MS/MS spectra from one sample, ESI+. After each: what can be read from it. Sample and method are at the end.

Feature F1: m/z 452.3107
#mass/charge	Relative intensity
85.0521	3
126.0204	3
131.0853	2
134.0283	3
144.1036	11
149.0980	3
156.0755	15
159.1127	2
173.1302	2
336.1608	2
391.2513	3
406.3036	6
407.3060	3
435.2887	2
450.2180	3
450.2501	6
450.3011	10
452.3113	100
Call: C24H42N3O5+; most likely C24H41N3O5 as [M+H]+. No structure assigned. tR 3.9 min.

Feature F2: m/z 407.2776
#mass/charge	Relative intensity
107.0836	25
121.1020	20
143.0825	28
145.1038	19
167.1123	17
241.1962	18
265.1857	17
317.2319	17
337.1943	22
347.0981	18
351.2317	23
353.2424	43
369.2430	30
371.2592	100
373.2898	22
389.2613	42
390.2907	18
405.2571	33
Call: Best ion formula, uncertain: C24H39O5+. Much of the strong signal is not assigned to this ion. tR 3.9 min.

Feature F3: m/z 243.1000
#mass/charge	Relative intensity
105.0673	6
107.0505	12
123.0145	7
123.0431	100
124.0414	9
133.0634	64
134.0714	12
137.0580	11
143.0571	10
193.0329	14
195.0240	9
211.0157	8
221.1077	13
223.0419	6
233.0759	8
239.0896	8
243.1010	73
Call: C15H15O3+; most likely C15H14O3 as [M+H]+. No structure assigned. This scan alone may not settle the call. (p = 0.83). tR 4.0 min.
Peaks:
123.0431 C7H7O2+ (loss of C8H8O)
133.0634 C9H9O+ (loss of C6H6O2)
134.0714 C9H10O+•
243.1010 C15H15O3+ precursor
Candidates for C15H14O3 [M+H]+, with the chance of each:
Equol, Oc1ccc(C2COc3cc(O)ccc3C2)cc1 0.35
3-(3-hydroxyphenyl)-3,4-dihydro-2H-1-benzopyran-7-ol, Oc1cccc(C2COc3cc(O)ccc3C2)c1 0.04
not listed 0.61

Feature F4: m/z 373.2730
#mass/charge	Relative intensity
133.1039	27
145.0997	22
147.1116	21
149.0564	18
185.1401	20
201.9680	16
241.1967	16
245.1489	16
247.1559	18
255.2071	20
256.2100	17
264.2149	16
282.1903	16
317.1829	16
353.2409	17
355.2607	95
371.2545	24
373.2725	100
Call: Ion formula C24H37O3+; adduct and structure open. Much of the strong signal is not assigned to this ion. tR 4.0 min.

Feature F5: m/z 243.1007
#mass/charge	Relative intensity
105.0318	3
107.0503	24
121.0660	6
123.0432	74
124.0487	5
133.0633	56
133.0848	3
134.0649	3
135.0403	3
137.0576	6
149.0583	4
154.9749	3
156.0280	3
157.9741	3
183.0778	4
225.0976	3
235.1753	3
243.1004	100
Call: C15H15O3+; most likely C15H14O3 as [M+H]+. No structure assigned. This scan alone may not settle the call. (p = 0.81). tR 4.0 min.
Peaks:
123.0432 C7H7O2+ (loss of C8H8O)
133.0633 C9H9O+ (loss of C6H6O2)
149.0583 C9H9O2+ (loss of C6H6O)
243.1004 C15H15O3+ precursor
Candidates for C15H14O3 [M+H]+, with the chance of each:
Equol, Oc1ccc(C2COc3cc(O)ccc3C2)cc1 0.31
3-(3-hydroxyphenyl)-3,4-dihydro-2H-1-benzopyran-7-ol, Oc1cccc(C2COc3cc(O)ccc3C2)c1 0.04
not listed 0.65

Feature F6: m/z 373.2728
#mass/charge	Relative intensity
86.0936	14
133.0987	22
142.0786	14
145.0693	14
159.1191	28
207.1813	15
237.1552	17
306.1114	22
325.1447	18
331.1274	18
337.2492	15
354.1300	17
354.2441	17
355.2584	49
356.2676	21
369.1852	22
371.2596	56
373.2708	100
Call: Best ion formula, uncertain: C24H37O3+. Much of the strong signal is not assigned to this ion. tR 4.0 min.

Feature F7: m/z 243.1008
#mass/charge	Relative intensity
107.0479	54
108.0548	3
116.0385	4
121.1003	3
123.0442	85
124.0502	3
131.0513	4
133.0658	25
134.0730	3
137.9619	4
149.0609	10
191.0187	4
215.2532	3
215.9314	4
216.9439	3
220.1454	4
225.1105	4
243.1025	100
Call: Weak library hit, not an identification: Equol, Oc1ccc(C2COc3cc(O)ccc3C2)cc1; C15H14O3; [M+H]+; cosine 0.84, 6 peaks. Formula candidates: C15H15O3+ (score 0.65, explains 34%). If C15H15O3+: fragment formulas: 123.0442 C7H7O2+, 107.0479 C7H7O+. tR 4.0 min.

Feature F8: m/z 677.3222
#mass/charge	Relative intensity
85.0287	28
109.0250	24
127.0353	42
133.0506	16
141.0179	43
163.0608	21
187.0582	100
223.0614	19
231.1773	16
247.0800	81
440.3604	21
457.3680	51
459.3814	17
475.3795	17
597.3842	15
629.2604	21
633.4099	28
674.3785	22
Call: Fragments with one fitting formula: 141.0179 C6H5O4+, 85.0287 C4H5O2+. tR 4.0 min.

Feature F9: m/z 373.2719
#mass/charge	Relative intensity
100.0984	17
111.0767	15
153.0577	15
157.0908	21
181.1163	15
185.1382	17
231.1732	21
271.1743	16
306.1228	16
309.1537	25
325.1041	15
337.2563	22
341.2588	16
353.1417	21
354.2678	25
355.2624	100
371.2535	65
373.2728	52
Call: Best ion formula, uncertain: C24H37O3+. Much of the strong signal is not assigned to this ion. tR 4.1 min.

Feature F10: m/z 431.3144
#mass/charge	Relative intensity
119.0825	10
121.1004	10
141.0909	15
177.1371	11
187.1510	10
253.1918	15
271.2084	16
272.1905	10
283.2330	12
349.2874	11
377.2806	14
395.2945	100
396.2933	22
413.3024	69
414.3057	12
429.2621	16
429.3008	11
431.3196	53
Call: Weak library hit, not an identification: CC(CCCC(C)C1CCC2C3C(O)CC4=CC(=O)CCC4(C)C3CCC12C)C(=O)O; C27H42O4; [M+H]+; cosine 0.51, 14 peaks. Formula candidates: C27H43O4+ (score 0.91, explains 40%). If C27H43O4+: peaks explained: 413.3024 C27H41O3+, 395.2945 C27H39O2+, 377.2806 C27H37O+, 349.2874 C26H37+, 141.0909 C8H13O2+, 121.1004 C9H13+. Precursor loses H2O to 413.3024, 3 H2O to 377.2806. tR 4.1 min.

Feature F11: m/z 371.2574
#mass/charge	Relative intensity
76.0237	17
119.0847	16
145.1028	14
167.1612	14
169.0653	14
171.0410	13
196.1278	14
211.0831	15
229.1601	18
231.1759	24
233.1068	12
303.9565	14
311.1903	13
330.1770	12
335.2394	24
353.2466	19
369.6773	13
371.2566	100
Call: Best ion formula, uncertain: C24H35O3+. Much of the strong signal is not assigned to this ion. tR 4.1 min.

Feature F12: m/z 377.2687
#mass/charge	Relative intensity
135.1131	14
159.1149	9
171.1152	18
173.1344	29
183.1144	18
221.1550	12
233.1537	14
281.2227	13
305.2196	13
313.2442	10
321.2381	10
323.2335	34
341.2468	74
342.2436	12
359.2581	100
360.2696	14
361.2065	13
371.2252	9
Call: C23H37O4+; most likely C23H36O4 as [M+H]+. No structure assigned. (p = 0.79). tR 4.1 min.
Peaks:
171.1152 C13H15+
233.1537 C15H21O2+ (loss of C8H16O2)
341.2468 C23H33O2+ (loss of 2 H2O)
359.2581 C23H35O3+ (loss of H2O)
Candidates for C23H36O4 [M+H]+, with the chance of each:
CC(=O)C1C(CC(=O)O)CC2C3CCC4CC(O)CCC4(C)C3CCC21C 0.10
CC(CC(=O)O)C1CCC2C3C=CC4CC(O)CCC4(C)C3CC(O)C12C 0.04
CC(CC(=O)O)C1CCC2C3CCC4CC(O)CCC4(C)C3CC(=O)C12C 0.03
not listed 0.83

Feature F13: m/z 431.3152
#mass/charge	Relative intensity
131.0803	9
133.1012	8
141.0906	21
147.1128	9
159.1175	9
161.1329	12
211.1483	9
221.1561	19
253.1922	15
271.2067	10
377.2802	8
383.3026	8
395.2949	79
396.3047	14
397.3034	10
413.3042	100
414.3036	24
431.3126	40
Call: Ion formula C27H43O4+; adduct and structure open. tR 4.2 min.

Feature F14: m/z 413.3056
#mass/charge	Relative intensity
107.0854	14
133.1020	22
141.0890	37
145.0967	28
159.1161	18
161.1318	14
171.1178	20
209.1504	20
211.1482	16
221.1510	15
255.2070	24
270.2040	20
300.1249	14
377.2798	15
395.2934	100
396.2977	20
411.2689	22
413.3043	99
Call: Best ion formula, uncertain: C27H41O3+. tR 4.2 min.

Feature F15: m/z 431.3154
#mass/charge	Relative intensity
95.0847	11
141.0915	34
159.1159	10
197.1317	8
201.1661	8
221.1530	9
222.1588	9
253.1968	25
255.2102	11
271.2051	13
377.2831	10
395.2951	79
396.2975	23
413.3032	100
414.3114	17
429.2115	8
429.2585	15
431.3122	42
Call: Ion formula C27H43O4+; adduct and structure open. This scan alone may not settle the call. tR 4.2 min.

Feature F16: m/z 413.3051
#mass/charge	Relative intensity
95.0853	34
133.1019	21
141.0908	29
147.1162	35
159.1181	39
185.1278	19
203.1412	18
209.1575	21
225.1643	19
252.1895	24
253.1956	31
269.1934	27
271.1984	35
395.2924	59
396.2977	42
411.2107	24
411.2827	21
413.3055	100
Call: Best ion formula, uncertain: C27H41O3+. tR 4.2 min.

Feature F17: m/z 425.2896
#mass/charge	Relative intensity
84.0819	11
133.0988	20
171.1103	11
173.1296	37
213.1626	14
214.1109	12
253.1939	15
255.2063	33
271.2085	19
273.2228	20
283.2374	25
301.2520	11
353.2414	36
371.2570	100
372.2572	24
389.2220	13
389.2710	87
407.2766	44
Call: Precursor loses H2O to 407.2766, 3 H2O to 371.2570. tR 4.2 min.

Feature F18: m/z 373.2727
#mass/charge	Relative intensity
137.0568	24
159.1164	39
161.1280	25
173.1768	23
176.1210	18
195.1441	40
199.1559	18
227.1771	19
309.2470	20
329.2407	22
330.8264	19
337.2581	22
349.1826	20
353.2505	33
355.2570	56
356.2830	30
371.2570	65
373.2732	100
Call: Ion formula C24H37O3+; adduct and structure open. Much of the strong signal is not assigned to this ion. tR 4.2 min.

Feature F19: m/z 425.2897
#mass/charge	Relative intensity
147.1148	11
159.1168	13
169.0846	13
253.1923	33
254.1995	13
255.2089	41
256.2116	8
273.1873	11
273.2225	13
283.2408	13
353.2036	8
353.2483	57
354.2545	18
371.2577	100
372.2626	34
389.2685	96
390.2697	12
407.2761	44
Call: C24H41O6+; most likely C24H40O6 as [M+H]+. No structure assigned. Likely class: Steroids and steroid derivatives. (p = 0.88). tR 4.2 min.
Peaks:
159.1168 C12H15+
169.0846 C9H13O3+
283.2408 C21H31+ (loss of C3H10O6)
371.2577 C24H35O3+ (loss of 3 H2O)
389.2685 C24H37O4+ (loss of 2 H2O)
407.2761 C24H39O5+ (loss of H2O)

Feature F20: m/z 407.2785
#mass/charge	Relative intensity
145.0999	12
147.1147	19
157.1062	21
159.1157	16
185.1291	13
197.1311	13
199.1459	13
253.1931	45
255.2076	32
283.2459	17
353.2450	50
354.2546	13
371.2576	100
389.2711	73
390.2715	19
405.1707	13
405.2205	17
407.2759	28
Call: C24H39O5+; most likely C24H38O5 as [M+H]+. No structure assigned. tR 4.2 min.

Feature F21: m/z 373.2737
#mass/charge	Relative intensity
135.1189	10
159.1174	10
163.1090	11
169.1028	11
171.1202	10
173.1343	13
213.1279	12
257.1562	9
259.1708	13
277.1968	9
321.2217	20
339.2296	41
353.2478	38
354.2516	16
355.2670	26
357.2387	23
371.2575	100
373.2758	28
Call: Best ion formula, uncertain: C24H37O3+. tR 4.3 min.

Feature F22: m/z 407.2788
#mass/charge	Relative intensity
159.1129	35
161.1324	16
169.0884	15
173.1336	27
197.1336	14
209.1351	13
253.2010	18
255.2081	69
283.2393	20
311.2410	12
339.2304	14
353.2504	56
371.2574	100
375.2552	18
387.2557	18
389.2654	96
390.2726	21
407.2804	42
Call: C24H39O5+; most likely C24H38O5 as [M+H]+. No structure assigned. tR 4.3 min.

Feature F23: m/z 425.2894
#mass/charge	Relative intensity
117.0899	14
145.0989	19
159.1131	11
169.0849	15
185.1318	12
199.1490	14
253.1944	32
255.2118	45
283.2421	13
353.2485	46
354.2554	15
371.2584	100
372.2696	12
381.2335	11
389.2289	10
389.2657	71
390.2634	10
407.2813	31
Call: Best ion formula, uncertain: C24H41O6+. Another ion of the same compound would help confirm this. (p = 0.89). tR 4.3 min.
Peaks:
117.0899 C6H13O2+
169.0849 C9H13O3+
185.1318 C14H17+
283.2421 C21H31+ (loss of C3H10O6)
354.2554 C24H34O2+•
371.2584 C24H35O3+ (loss of 3 H2O)
389.2657 C24H37O4+ (loss of 2 H2O)

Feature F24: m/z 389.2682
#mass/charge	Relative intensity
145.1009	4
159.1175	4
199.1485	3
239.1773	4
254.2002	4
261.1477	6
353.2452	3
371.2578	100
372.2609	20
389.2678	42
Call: Ion formula C24H37O4+; adduct and structure open. Likely class: Steroids and steroid derivatives. This scan alone may not settle the call. (p = 0.98). tR 4.3 min.
Peaks:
145.1009 C11H13+
261.1477 C16H21O3+ (loss of C8H16O)
371.2578 C24H35O3+ (loss of H2O)
389.2678 C24H37O4+ precursor
Candidates, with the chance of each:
3,12-Diketocholanic acid, CC(CCC(=O)O)C1CCC2C3CCC4CC(=O)CCC4(C)C3CC(=O)C12C as [M+H]+ 0.09
7alpha-hydroxy-3-oxochol-4-en-24-oate, CC(CCC(=O)O)C1CCC2C3C(O)CC4=CC(=O)CCC4(C)C3CCC12C as [M+H]+ 0.04
2b-Hydroxycholate, CC(CCC(=O)O)C1CCC2C3C(O)CC4CC(O)C(O)CC4(C)C3CC(O)C12C as [M+H-2H2O]+ 0.04
not listed 0.83

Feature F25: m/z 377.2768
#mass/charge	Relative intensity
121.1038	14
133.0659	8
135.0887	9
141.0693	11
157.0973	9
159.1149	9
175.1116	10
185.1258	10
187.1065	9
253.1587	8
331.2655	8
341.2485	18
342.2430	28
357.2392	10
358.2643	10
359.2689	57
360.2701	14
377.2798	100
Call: Best ion formula, uncertain: C22H37N2O3+. This scan alone may not settle the call. tR 4.3 min.

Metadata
Species: Mus musculus
Acquired on: maXis
Preparation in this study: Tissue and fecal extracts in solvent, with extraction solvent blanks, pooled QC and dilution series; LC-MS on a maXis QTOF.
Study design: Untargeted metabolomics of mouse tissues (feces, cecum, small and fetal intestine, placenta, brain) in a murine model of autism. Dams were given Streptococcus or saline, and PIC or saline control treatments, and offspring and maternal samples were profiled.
Treatment: control with PIC
Material: feces
Project: CalTech murine model autism study
Tags: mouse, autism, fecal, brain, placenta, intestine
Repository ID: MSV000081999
